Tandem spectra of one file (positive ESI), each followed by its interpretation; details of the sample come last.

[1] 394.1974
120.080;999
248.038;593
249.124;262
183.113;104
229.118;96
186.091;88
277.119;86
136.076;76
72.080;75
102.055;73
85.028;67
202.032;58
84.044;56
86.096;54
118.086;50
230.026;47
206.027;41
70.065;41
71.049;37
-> [M+H]+ of C19H27N3O6; a weak lead is Glu-Phe-Val, CC(C)C(NC(=O)C(Cc1ccccc1)NC(=O)C(N)CCC(=O)O)C(=O)O or something close to it. Elutes at 3.8 min.
Structure candidates for C19H27N3O6 [M+H]+, most likely first: 0.24 Phe-Glu-Val, CC(C)C(NC(=O)C(CCC(=O)O)NC(=O)C(N)Cc1ccccc1)C(=O)O; 0.08 Glu-Phe-Val, CC(C)C(NC(=O)C(Cc1ccccc1)NC(=O)C(N)CCC(=O)O)C(=O)O; 0.68 something else
Peaks: 277.119 C14H17N2O4+; 249.124 C13H17N2O3+; 229.118 C10H17N2O4+; 186.091 C12H12NO+; 183.113 C9H15N2O2+; 136.076 C8H10NO+; 120.080 C8H10N+; 118.086 C5H12NO2+; 102.055 C4H8NO2+; 86.096 C5H12N+; 85.028 C4H5O2+; 84.044 C4H6NO+; 72.080 C4H10N+; 70.065 C4H8N+

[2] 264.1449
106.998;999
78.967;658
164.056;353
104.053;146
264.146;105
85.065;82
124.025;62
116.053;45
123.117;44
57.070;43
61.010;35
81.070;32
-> Small ions: 164.056 C6H6N5O+, 85.065 C5H9O+. Tentative formulas, best first: C12H26NOS2+ (score 0.34, explains 98%). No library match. Elutes at 3.8 min.

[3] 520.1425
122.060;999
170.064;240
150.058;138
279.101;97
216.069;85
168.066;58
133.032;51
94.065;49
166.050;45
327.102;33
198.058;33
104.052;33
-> Best ion formula, uncertain: C20H30N3O9S2+. Elutes at 3.8 min.
Peaks: 216.069 C9H14NO3S+; 170.064 C8H12NOS+; 168.066 C8H10NO3+; 166.050 C8H8NO3+; 150.058 C5H12NO2S+; 133.032 C5H9O2S+; 122.060 C7H8NO+; 94.065 C6H8N+

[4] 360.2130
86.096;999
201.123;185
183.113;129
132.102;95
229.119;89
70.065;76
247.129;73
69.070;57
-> [M+H]+ of C16H29N3O6; a weak lead is Leu-Asp-Ile, CCC(C)C(NC(=O)C(CC(=O)O)NC(=O)C(N)CC(C)C)C(=O)O or something close to it. Elutes at 3.8 min.
Structure candidates for C16H29N3O6 [M+H]+, most likely first: 0.13 Ile-Asp-Ile, CCC(C)C(N)C(=O)NC(CC(=O)O)C(=O)NC(C(=O)O)C(C)CC; 0.08 Leu-Asp-Ile, CCC(C)C(NC(=O)C(CC(=O)O)NC(=O)C(N)CC(C)C)C(=O)O; 0.06 Ile-Asp-Leu, CCC(C)C(N)C(=O)NC(CC(=O)O)C(=O)NC(CC(C)C)C(=O)O; 0.06 Leu-Asp-Leu, CC(C)CC(N)C(=O)NC(CC(=O)O)C(=O)NC(CC(C)C)C(=O)O; 0.67 something else
Peaks: 247.129 C10H19N2O5+; 229.119 C10H17N2O4+; 201.123 C9H17N2O3+; 183.113 C9H15N2O2+; 132.102 C6H14NO2+; 86.096 C5H12N+; 70.065 C4H8N+; 69.070 C5H9+

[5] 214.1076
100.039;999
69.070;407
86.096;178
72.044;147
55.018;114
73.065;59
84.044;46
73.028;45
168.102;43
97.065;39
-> [M+H-H2O]+ of C10H17NO5; a weak lead is 2-(3-carboxypropanoylamino)-3-methylpentanoic acid, CCC(C)C(NC(=O)CCC(=O)O)C(=O)O or something close to it. Class: Carboxylic acids and derivatives. Elutes at 3.9 min.
Structure candidates for C10H17NO5 [M+H-H2O]+, most likely first: 0.65 2-(3-carboxypropanoylamino)-3-methylpentanoic acid, CCC(C)C(NC(=O)CCC(=O)O)C(=O)O; 0.06 N-succinyl-leucine, CC(C)CC(NC(=O)CCC(=O)O)C(=O)O; 0.29 something else
Peaks: 168.102 C9H14NO2+ (CH2O2 lost); 100.039 C4H6NO2+; 86.096 C5H12N+; 84.044 C4H6NO+; 73.065 C4H9O+; 73.028 C3H5O2+; 72.044 C3H6NO+; 69.070 C5H9+; 55.018 C3H3O+

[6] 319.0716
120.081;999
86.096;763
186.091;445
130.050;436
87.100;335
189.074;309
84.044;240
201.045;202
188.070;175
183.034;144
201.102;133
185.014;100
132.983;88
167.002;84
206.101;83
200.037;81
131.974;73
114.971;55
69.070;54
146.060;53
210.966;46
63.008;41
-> Small ions: 130.050 C5H8NO3+, 86.096 C5H12N+, 84.044 C4H6NO+, 69.070 C5H9+. Formula: undetermined. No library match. Elutes at 3.9 min.

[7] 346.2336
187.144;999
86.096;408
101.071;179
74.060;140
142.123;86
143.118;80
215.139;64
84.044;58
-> [M+H]+ of C16H31N3O5; a weak lead is Thr-Ile-Leu, CCC(C)C(NC(=O)C(N)C(C)O)C(=O)NC(CC(C)C)C(=O)O or something close to it. Class: Polypeptides. Elutes at 3.9 min.
Structure candidates for C16H31N3O5 [M+H]+, most likely first: 0.09 Thr-Ile-Leu, CCC(C)C(NC(=O)C(N)C(C)O)C(=O)NC(CC(C)C)C(=O)O; 0.05 Thr-Ile-Ile, CCC(C)C(NC(=O)C(NC(=O)C(N)C(C)O)C(C)CC)C(=O)O; 0.05 Thr-Leu-Leu, CC(C)CC(NC(=O)C(CC(C)C)NC(=O)C(N)C(C)O)C(=O)O; 0.04 Thr-Leu-Ile, CCC(C)C(NC(=O)C(CC(C)C)NC(=O)C(N)C(C)O)C(=O)O; 0.77 something else
Peaks: 215.139 C10H19N2O3+; 187.144 C9H19N2O2+; 143.118 C7H15N2O+; 142.123 C8H16NO+; 101.071 C4H9N2O+; 86.096 C5H12N+; 84.044 C4H6NO+; 74.060 C3H8NO+

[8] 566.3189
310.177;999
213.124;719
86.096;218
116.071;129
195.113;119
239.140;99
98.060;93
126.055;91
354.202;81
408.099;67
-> Small ions: 126.055 C6H8NO2+, 116.071 C5H10NO2+, 98.060 C5H8NO+, 86.096 C5H12N+. Tentative formulas, best first: C25H49N3O9P+ (score 0.12, explains 94%). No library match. Elutes at 4.0 min.

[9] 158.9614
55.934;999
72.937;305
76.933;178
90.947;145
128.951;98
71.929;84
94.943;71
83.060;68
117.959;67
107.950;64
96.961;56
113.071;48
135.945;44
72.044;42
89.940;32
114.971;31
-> Reads as inorganic or metal-containing ion. Elutes at 4.0 min.

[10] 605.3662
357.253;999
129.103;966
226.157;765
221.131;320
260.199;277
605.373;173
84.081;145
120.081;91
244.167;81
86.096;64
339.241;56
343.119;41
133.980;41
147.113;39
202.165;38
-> Small ions: 120.081 C8H10N+, 86.096 C5H12N+, 84.081 C5H10N+. Formula: undetermined. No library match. Elutes at 4.0 min.

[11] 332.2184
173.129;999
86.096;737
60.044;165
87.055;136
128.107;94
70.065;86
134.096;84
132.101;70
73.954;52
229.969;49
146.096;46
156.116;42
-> [M+H]+ of C15H29N3O5; a weak lead is Ser-Ile-Leu, CCC(C)C(NC(=O)C(N)CO)C(=O)NC(CC(C)C)C(=O)O or something close to it. Elutes at 4.0 min.
Structure candidates for C15H29N3O5 [M+H]+, most likely first: 0.16 Ser-Ile-Ile, CCC(C)C(NC(=O)C(NC(=O)C(N)CO)C(C)CC)C(=O)O; 0.10 Ser-Ile-Leu, CCC(C)C(NC(=O)C(N)CO)C(=O)NC(CC(C)C)C(=O)O; 0.04 Ser-Leu-Leu, CC(C)CC(NC(=O)C(CC(C)C)NC(=O)C(N)CO)C(=O)O; 0.04 Ser-Leu-Ile, CCC(C)C(NC(=O)C(CC(C)C)NC(=O)C(N)CO)C(=O)O; 0.66 something else
Peaks: 173.129 C8H17N2O2+; 146.096 C10H12N+; 134.096 C9H12N+; 132.101 C6H14NO2+; 128.107 C7H14NO+; 87.055 C3H7N2O+; 86.096 C5H12N+; 70.065 C4H8N+; 60.044 C2H6NO+

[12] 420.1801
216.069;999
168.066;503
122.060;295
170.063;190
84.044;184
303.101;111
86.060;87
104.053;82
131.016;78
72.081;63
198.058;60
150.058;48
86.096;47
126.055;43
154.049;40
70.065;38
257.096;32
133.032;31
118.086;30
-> Tentative formulas, best first: C17H30N3O7S+ (score 0.52, explains 97%). The first would be C17H29N3O7S as [M+H]+. Under C17H30N3O7S+: peaks explained: 303.101 C12H19N2O5S+, 216.069 C9H14NO3S+, 198.058 C9H12NO2S+, 170.063 C8H12NOS+, 168.066 C8H10NO3+, 150.058 C5H12NO2S+, 131.016 C5H7O2S+, 126.055 C6H8NO2+, 122.060 C7H8NO+, 104.053 C4H10NS+, 86.096 C5H12N+, 86.060 C4H8NO+, 84.044 C4H6NO+, 72.081 C4H10N+. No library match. Elutes at 4.1 min.

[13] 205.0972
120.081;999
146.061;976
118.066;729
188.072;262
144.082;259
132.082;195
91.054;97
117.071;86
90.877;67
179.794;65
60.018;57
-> Tentatively Tryptophan, NC(Cc1c[nH]c2ccccc12)C(=O)O (C11H12N2O2, [M+H]+). A better scan would help confirm this. Elutes at 4.1 min.
Structure candidates for C11H12N2O2 [M+H]+, most likely first: 0.69 Tryptophan, NC(Cc1c[nH]c2ccccc12)C(=O)O; 0.31 something else
Peaks: 120.081 C8H10N+ (C3H3NO2 lost); 118.066 C8H8N+ (C3H5NO2 lost); 117.071 C9H9+ (C2H4N2O2 lost); 91.054 C7H7+

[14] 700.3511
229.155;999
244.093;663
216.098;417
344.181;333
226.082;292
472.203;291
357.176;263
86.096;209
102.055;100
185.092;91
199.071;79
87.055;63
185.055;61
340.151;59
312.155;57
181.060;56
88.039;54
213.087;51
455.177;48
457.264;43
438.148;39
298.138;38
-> Small ions: 102.055 C4H8NO2+, 88.039 C3H6NO2+, 87.055 C3H7N2O+, 86.096 C5H12N+. Formula: undetermined. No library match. Elutes at 4.1 min.

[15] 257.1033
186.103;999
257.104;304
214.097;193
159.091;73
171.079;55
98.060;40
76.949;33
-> Likely Lumiflavin, Cc1cc2nc3c(O)nc(=O)nc-3n(C)c2cc1C (C13H12N4O2, [M+H]+). Elutes at 4.1 min.
Structure candidates for C13H12N4O2 [M+H]+, most likely first: 0.81 Lumiflavin, Cc1cc2nc3c(O)nc(=O)nc-3n(C)c2cc1C; 0.19 something else
Peaks: 257.104 C13H13N4O2+ precursor; 214.097 C12H12N3O+ (HNCO lost); 186.103 C11H12N3+ (C2HNO2 lost); 159.091 C10H11N2+ (C3H2N2O2 lost); 98.060 C5H8NO+

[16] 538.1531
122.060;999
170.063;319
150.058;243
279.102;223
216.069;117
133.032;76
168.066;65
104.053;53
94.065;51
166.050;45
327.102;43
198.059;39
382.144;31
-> Tentative formulas, best first: C28H28NO8S+ (score 0.65, explains 97%). The first would be C28H27NO8S as [M+H]+. Under C28H28NO8S+: main product ions: 327.102 C22H15O3+, 279.102 C18H15O3+, 216.069 C9H14NO3S+, 170.063 C8H12NOS+, 168.066 C8H10NO3+, 166.050 C8H8NO3+, 150.058 C5H12NO2S+, 133.032 C5H9O2S+, 122.060 C7H8NO+, 104.053 C4H10NS+, 94.065 C6H8N+. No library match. Elutes at 4.1 min.

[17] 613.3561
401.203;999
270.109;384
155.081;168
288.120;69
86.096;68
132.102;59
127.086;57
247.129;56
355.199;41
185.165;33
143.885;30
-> Best ion formula, uncertain: C28H49N6O9+. This ion alone may not settle the call. Elutes at 4.2 min.
Peaks: 401.203 C17H29N4O7+; 270.109 C11H16N3O5+; 155.081 C7H11N2O2+; 132.102 C6H14NO2+; 127.086 C6H11N2O+; 86.096 C5H12N+

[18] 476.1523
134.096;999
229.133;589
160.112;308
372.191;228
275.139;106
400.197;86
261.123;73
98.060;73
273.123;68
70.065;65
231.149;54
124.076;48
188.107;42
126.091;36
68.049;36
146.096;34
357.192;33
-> Small ions: 160.112 C11H14N+, 134.096 C9H12N+, 98.060 C5H8NO+, 70.065 C4H8N+. Tentative formulas, best first: C18H26N3O12+ (score 0.09, explains 82%). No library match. Elutes at 4.2 min.

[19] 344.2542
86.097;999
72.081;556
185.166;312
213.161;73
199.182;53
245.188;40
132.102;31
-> [M+H]+ of C17H33N3O4; a weak lead is Val-Leu-Ile, CCC(C)C(NC(=O)C(CC(C)C)NC(=O)C(N)C(C)C)C(=O)O or something close to it. Elutes at 4.2 min.
Structure candidates for C17H33N3O4 [M+H]+, most likely first: 0.06 Val-Ile-Ile, CCC(C)C(NC(=O)C(NC(=O)C(N)C(C)C)C(C)CC)C(=O)O; 0.04 Val-Ile-Leu, CCC(C)C(NC(=O)C(N)C(C)C)C(=O)NC(CC(C)C)C(=O)O; 0.03 Val-Leu-Ile, CCC(C)C(NC(=O)C(CC(C)C)NC(=O)C(N)C(C)C)C(=O)O; 0.87 something else
Peaks: 86.097 C5H12N+; 72.081 C4H10N+

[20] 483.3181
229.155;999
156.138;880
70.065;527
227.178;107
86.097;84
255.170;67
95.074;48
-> Best ion formula, uncertain: C24H43N4O6+. Elutes at 4.2 min.
Peaks: 255.170 C13H23N2O3+; 229.155 C11H21N2O3+; 156.138 C9H18NO+; 86.097 C5H12N+; 70.065 C4H8N+

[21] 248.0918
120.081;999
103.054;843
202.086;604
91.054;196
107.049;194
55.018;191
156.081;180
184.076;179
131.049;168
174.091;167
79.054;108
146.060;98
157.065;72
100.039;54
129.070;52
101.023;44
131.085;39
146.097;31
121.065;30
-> Tentatively N-succinyl-phenylalanine, O=C(O)CCC(=O)NC(Cc1ccccc1)C(=O)O (C13H15NO5, [M+H-H2O]+). Elutes at 4.2 min.
Structure candidates, most likely first: 0.53 N-succinyl-phenylalanine, O=C(O)CCC(=O)NC(Cc1ccccc1)C(=O)O as [M+H-H2O]+; 0.10 2-(2,5-dioxopyrrolidin-1-yl)-3-phenylpropanoic acid, O=C(O)C(Cc1ccccc1)N1C(=O)CCC1=O as [M+H]+; 0.37 something else
Peaks: 202.086 C12H12NO2+ (CH2O2 lost); 184.076 C12H10NO+ (CH2O2 + H2O lost); 174.091 C11H12NO+ (C2H2O3 lost); 157.065 C11H9O+ (C2H5NO3 lost); 156.081 C11H10N+ (C2H4O4 lost); 146.060 C9H8NO+; 131.049 C9H7O+; 129.070 C10H9+; 120.081 C8H10N+; 107.049 C7H7O+; 103.054 C8H7+; 101.023 C4H5O3+; 100.039 C4H6NO2+; 91.054 C7H7+; 79.054 C6H7+; 55.018 C3H3O+

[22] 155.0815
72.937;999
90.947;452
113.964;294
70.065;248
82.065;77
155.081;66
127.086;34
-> Best ion formula, uncertain: C7H11N2O2+. Much of the strong signal is not assigned to this ion. Elutes at 4.3 min.

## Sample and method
Source: Amycolatopsis japonicum
Mass spectrometer: Orbitrap ID-X
Study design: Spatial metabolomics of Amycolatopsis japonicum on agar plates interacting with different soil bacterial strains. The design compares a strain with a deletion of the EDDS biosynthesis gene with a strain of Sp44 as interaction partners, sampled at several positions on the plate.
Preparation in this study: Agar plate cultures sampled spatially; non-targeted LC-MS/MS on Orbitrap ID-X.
Run details: genotype: EDDS gene deletion mutant; setting: agar plate
Data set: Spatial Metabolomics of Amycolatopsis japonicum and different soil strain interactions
Tags: Amycolatopsis japonicum, Soil bacteria, Metabolic interaction
